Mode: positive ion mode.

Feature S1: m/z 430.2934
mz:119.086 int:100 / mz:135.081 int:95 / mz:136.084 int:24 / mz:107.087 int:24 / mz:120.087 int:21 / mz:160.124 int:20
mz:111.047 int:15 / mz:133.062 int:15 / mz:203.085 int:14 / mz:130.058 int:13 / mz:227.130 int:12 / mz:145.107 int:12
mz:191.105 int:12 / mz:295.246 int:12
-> Tentative composition C26H40NO4+. Estimated probability 0.85. It comes off at 332 s.
Peak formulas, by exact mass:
119.086 C9H11+
135.081 C9H11O+
160.124 C12H16+•
191.105 C12H15O2+
203.085 C16H11+
227.130 C15H17NO+•

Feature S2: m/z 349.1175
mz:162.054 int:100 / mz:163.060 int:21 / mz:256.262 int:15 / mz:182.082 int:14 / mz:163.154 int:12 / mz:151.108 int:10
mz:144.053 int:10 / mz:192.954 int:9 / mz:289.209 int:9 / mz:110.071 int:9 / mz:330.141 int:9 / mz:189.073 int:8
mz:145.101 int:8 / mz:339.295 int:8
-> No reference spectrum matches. Formula: undetermined. By mass alone: 163.154 C6H19N4O+, 145.101 C11H13+. It comes off at 374 s.

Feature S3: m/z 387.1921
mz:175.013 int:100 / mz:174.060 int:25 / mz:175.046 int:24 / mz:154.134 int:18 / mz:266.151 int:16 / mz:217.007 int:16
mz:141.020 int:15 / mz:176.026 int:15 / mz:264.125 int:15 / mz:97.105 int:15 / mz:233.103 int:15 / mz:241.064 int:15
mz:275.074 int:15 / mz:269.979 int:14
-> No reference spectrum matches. Formula: undetermined. It comes off at 373 s.

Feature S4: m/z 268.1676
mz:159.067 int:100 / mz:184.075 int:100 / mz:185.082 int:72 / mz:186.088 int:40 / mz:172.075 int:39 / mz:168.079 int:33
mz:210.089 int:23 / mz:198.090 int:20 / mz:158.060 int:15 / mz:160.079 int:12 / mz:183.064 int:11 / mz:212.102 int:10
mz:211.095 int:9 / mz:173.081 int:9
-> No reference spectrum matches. Tentative formulas, best first: C18H22NO+, score 0.92. If right, neutral C18H21NO, [M+H]+. If C18H22NO+: peaks explained: 210.089 C14H12NO+, 198.090 C13H12NO+, 184.075 C12H10NO+, 172.075 C11H10NO+, 168.079 C12H10N+, 158.060 C10H8NO+. It comes off at 372 s.

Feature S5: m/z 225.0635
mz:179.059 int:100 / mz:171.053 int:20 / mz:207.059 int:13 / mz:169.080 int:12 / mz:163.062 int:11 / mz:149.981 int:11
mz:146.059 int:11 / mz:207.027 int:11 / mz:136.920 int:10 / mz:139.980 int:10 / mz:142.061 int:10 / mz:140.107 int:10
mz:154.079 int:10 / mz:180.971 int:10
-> [M+H]+ of C13H8N2O2; best candidate, uncertain: phenazine-1-carboxylic acid, O=C(O)c1cccc2nc3ccccc3nc12. It comes off at 243 s.

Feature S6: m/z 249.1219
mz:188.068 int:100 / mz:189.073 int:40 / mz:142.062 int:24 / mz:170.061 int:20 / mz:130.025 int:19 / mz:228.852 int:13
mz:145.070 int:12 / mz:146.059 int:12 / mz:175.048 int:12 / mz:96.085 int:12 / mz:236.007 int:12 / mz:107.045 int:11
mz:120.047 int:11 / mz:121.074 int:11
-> Ion C13H17N2O3+, likely [M+H]+ of C13H16N2O3; structure open. Much of the strong signal is not assigned to this ion. It comes off at 237 s.

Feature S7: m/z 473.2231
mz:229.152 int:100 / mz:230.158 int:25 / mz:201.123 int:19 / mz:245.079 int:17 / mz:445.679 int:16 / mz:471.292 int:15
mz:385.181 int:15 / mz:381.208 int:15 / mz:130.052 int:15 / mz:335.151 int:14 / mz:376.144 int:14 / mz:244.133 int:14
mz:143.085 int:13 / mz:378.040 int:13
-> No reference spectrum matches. Formula: undetermined. By mass alone: 143.085 C11H11+. It comes off at 196 s.

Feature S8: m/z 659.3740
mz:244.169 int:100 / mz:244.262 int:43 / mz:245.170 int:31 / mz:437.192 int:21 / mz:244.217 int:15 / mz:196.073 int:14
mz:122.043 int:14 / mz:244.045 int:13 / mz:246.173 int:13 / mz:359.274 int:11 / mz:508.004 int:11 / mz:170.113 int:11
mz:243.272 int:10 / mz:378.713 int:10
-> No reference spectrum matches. Formula: undetermined. It comes off at 354 s.

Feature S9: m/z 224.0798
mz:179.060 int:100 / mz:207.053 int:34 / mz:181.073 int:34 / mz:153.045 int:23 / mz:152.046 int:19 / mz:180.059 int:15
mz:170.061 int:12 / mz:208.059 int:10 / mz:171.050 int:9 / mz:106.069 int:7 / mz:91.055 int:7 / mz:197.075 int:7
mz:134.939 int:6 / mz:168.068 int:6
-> Ion C13H10N3O+, likely [M+H]+ of C13H9N3O; structure open. A better scan would help confirm this. Estimated probability 0.90. It comes off at 264 s.
Peak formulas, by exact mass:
179.060 C12H7N2+
207.053 C13H7N2O+
Ranked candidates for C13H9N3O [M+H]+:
phenazine-1-carboxamide, NC(=O)c1cccc2nc3ccccc3nc12 39%
not listed 61%

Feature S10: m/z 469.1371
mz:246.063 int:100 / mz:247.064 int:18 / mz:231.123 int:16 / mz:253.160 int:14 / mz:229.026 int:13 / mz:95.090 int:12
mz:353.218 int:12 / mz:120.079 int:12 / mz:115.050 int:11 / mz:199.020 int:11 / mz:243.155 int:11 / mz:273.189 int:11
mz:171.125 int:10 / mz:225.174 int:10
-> Composition C26H18N6NaO2+; not identified further. This ion alone may not settle the call. It comes off at 299 s.

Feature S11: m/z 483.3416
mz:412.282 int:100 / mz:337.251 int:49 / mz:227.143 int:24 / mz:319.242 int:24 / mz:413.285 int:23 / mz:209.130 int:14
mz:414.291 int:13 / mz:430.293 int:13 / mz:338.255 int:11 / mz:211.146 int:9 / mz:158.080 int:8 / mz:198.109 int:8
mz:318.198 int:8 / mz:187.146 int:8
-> [M+NH4]+ of C26H43NO6; best candidate, uncertain: glycocholic acid, CC(CCC(=O)NCC(=O)O)C1CCC2C3C(O)CC4CC(O)CCC4(C)C3CC(O)C12C. Class: Steroids and steroid derivatives. Estimated probability 0.68. It comes off at 331 s.
Peak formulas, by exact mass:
158.080 C7H12NO3+
187.146 C14H19+
211.146 C16H19+
227.143 C16H19O+
319.242 C24H31+
337.251 C24H33O+
412.282 C26H38NO3+
430.293 C26H40NO4+
Ranked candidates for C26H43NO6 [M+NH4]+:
glycocholic acid, CC(CCC(=O)NCC(=O)O)C1CCC2C3C(O)CC4CC(O)CCC4(C)C3CC(O)C12C 68%
not listed 32%

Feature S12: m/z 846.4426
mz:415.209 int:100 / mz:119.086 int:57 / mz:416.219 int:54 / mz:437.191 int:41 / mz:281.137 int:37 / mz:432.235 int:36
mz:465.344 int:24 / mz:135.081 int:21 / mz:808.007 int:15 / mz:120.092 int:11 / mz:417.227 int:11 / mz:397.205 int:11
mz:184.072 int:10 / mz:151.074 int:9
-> Tentative composition C48H64NO12+. This ion alone may not settle the call. Estimated probability 0.63. It comes off at 361 s.
Peak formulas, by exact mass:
119.086 C9H11+
135.081 C9H11O+
151.074 C9H11O2+
281.137 C15H21O5+
397.205 C17H33O10+
415.209 C24H31O6+
416.219 C27H30NO3+
417.227 C24H33O6+
432.235 C24H34NO6+
465.344 C27H47NO5+•

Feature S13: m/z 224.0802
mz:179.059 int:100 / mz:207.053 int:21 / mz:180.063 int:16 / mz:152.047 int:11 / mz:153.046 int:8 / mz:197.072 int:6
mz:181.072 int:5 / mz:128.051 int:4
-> Likely phenazine-1-carboxamide, NC(=O)c1cccc2nc3ccccc3nc12 (C13H9N3O, [M+H]+). Class: Diazanaphthalenes. A better scan would help confirm this. Estimated probability 0.89. It comes off at 293 s.
Peak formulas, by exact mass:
179.059 C12H7N2+
207.053 C13H7N2O+
Ranked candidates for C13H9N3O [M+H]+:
phenazine-1-carboxamide, NC(=O)c1cccc2nc3ccccc3nc12 89%
not listed 11%

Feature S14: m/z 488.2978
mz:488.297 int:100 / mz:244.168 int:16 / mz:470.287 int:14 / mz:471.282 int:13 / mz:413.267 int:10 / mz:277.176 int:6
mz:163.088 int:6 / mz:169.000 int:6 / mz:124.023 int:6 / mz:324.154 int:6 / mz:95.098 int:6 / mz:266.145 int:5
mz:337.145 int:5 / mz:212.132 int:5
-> Tentative composition C26H43NNaO6+. A better scan would help confirm this. Estimated probability 0.65. It comes off at 331 s.
Peak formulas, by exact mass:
124.023 C2H6NO5+
244.168 C16H22NO+
277.176 C15H26NaO3+
470.287 C26H41NNaO5+
488.297 C26H43NNaO6+ precursor

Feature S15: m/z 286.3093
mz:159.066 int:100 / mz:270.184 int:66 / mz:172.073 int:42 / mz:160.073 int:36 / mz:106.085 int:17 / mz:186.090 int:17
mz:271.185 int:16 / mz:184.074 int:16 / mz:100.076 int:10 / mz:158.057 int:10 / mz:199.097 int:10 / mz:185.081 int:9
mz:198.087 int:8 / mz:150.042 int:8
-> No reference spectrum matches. Formula: undetermined. It comes off at 345 s.

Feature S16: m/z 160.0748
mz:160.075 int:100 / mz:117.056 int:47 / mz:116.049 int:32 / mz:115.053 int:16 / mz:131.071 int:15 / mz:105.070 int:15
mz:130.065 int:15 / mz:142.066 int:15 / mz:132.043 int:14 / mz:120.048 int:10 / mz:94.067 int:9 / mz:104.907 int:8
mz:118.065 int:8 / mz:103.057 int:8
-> Ion C10H10NO+, likely [M+H]+ of C10H9NO; structure open. It comes off at 191 s.

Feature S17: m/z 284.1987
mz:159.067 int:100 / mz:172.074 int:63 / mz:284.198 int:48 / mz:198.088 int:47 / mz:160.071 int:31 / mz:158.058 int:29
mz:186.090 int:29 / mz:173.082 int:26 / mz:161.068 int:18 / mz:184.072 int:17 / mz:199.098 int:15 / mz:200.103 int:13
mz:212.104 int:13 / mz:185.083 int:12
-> Ion C19H26NO+, likely [M+H]+ of C19H25NO; structure open. It comes off at 393 s.

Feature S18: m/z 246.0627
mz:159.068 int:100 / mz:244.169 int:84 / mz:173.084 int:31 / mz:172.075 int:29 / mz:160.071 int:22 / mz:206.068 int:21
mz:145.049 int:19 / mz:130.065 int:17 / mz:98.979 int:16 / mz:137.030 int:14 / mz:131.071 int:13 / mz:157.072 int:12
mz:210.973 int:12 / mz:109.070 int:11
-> Composition C13H9N3NaO+; not identified further. This ion alone may not settle the call. Much of the strong signal is not assigned to this ion. It comes off at 299 s.

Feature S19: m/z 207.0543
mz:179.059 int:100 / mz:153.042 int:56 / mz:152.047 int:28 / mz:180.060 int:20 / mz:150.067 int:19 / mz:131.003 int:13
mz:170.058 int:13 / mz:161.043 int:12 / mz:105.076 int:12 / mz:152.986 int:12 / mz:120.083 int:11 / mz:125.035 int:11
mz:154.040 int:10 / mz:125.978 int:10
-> Composition C13H7N2O+; not identified further. Much of the strong signal is not assigned to this ion. It comes off at 319 s.

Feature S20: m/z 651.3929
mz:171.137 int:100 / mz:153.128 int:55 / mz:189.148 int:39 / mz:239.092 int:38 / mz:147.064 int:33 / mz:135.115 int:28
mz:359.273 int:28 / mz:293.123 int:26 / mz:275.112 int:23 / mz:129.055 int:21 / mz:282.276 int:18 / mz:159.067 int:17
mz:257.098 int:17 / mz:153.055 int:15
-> Tentative composition C32H59O13+. It comes off at 400 s.

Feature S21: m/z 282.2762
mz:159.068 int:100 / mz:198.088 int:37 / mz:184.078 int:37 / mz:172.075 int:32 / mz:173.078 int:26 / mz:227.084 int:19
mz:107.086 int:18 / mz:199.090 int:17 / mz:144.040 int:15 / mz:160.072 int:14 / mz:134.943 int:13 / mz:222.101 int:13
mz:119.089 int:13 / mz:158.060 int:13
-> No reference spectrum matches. Formula: undetermined. It comes off at 379 s.

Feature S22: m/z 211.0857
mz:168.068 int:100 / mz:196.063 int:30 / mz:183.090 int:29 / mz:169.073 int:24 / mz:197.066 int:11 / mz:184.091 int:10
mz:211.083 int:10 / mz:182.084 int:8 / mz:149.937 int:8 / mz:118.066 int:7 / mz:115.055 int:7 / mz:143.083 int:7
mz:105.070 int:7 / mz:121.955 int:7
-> Likely Pyocyanin, C[n+]1c2ccccc2nc2c([O-])cccc21 or a close isomer (C13H10N2O, [M+H]+). Class: Diazanaphthalenes. Estimated probability 0.73. It comes off at 185 s.
Peak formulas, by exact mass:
115.055 C9H7+
118.066 C8H8N+
168.068 C11H8N2+•
183.090 C12H11N2+
196.063 C12H8N2O+•
Ranked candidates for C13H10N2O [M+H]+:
Pyocyanin, C[n+]1c2ccccc2nc2c([O-])cccc21 42%
not listed 58%

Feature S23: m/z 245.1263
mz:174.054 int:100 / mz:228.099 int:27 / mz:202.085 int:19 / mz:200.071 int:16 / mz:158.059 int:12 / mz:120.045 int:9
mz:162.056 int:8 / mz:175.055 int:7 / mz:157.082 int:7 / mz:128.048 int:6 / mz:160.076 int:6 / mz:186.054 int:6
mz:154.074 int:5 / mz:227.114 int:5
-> Ion C14H17N2O2+, likely [M+H]+ of C14H16N2O2; structure open. Estimated probability 0.89. It comes off at 230 s.
Peak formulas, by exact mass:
128.048 C9H6N+
158.059 C10H8NO+
160.076 C10H10NO+
174.054 C10H8NO2+
186.054 C11H8NO2+
200.071 C12H10NO2+
202.085 C12H12NO2+

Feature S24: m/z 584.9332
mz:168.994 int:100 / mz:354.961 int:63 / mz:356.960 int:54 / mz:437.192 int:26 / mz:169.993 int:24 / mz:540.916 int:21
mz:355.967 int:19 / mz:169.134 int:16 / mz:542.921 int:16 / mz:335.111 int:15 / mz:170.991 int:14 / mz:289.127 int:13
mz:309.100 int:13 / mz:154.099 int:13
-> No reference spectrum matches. Formula: undetermined. Losses from the precursor: C2H2O to 542.921. By mass alone: 169.134 C9H17N2O+. It comes off at 351 s.

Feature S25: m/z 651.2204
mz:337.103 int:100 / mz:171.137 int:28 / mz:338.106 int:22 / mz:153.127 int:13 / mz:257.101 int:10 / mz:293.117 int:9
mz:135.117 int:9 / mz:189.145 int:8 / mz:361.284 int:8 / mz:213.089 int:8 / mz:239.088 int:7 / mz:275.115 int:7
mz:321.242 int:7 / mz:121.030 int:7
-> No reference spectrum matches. Formula: undetermined. By mass alone: 135.117 C10H15+. It comes off at 391 s.

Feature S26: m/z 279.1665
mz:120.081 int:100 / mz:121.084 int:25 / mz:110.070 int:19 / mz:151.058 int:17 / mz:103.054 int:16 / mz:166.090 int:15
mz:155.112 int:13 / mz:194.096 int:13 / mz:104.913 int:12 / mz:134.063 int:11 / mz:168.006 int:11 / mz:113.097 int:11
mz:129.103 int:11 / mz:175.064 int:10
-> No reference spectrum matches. Formula: undetermined. It comes off at 238 s.

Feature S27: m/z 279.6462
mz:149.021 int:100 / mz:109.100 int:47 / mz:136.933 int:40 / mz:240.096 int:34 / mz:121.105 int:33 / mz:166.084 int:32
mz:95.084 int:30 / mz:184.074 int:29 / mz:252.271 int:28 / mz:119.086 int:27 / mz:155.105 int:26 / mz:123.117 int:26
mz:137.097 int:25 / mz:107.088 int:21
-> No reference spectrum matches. Formula: undetermined. It comes off at 398 s.

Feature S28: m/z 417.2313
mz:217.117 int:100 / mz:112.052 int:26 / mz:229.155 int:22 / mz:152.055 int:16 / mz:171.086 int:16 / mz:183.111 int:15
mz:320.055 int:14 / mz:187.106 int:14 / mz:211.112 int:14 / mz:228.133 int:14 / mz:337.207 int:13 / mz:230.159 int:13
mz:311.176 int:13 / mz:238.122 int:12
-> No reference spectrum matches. Formula: undetermined. It comes off at 189 s.

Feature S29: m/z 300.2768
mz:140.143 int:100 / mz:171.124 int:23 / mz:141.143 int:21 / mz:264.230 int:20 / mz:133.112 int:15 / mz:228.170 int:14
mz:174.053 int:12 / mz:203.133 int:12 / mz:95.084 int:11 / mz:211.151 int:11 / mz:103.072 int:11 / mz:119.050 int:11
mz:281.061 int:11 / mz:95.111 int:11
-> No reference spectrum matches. Formula: undetermined. It comes off at 305 s.

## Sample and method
Organism: Homo sapiens
Acquired on: maXis
Clinical group: cystic fibrosis
Dose: pH 5.5
Treatment: culture in medium at set pH
Material: cystic fibrosis sputum
Project: WinCF pH Experiment Dec 2015
Keywords: Cystic Fibrosis
